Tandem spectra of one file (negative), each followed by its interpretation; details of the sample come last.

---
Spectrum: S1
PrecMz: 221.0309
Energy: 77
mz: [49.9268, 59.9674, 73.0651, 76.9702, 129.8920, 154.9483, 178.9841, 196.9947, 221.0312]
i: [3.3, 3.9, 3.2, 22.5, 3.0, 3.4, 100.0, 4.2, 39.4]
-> Reads as inorganic or metal-containing ion. RT 570 s.

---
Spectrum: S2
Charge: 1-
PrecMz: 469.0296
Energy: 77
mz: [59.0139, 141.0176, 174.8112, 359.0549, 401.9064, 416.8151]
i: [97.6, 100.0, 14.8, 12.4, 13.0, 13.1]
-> Likely salt cluster ion: C12H18O12Na5-. A better scan would help confirm this. RT 573 s.

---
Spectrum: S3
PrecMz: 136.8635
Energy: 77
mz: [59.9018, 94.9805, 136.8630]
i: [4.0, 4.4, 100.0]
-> Reads as inorganic or metal-containing ion. A better scan would help confirm this. RT 570 s.

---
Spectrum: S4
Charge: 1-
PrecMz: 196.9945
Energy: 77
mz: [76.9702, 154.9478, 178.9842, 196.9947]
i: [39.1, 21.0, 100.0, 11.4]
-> Reads as inorganic or metal-containing ion. A better scan would help confirm this. RT 570 s.

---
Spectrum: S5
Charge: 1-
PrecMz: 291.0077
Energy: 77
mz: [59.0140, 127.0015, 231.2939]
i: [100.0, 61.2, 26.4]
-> Tentative composition C7H14Cl2N2O4P-. RT 569 s.

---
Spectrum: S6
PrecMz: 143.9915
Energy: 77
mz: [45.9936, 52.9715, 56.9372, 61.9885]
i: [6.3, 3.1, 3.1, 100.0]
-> Likely salt cluster ion: C2H3NO5Na-. A better scan would help confirm this. RT 569 s.

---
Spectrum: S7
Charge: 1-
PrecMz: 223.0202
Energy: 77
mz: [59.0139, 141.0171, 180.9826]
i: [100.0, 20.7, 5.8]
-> Likely salt cluster ion: C6H9O6Na2-. RT 572 s.

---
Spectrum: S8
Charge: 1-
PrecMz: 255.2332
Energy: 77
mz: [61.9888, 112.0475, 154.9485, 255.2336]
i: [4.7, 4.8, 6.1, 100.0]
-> Tentative composition C16H31O2-. RT 569 s.

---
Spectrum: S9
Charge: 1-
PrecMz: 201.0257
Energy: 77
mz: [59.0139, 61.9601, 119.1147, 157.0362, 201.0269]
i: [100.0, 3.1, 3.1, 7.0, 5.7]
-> Candidate ion formulas, none certain: C5H13O4S2- (score 0.12, explains 56%). RT 568 s.

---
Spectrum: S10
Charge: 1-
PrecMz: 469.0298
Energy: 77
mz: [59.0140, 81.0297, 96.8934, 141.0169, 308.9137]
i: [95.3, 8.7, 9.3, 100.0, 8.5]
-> Likely salt cluster ion: C12H18O12Na5-. A better scan would help confirm this. RT 569 s.

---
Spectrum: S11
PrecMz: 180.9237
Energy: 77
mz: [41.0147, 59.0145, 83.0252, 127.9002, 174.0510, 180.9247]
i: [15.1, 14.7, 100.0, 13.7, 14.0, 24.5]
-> Unknown. RT 571 s.

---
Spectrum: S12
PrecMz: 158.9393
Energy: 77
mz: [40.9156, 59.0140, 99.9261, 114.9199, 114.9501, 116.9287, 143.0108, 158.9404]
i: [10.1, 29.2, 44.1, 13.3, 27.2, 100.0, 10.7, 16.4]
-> Reads as inorganic or metal-containing ion. RT 572 s.

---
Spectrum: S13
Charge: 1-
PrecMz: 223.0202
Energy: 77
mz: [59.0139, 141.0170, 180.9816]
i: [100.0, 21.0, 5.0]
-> Likely salt cluster ion: C6H9O6Na2-. RT 569 s.

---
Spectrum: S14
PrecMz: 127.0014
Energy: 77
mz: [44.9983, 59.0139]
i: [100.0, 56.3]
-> Likely salt cluster ion: C3H4O4Na-. RT 569 s.

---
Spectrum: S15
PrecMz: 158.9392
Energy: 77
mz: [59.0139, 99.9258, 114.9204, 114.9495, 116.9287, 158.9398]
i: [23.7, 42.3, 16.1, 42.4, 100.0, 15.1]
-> Reads as inorganic or metal-containing ion. RT 568 s.

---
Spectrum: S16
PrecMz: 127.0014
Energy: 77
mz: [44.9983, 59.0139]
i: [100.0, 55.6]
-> Likely salt cluster ion: C3H4O4Na-. RT 573 s.

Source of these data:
Species: Escherichia coli
MS platform: Thermo Orbitrap Exploris 240
Time: 4 h
Strain: clinical isolate
Material: bacterial cell pellet
Treatment: untreated growth control
Data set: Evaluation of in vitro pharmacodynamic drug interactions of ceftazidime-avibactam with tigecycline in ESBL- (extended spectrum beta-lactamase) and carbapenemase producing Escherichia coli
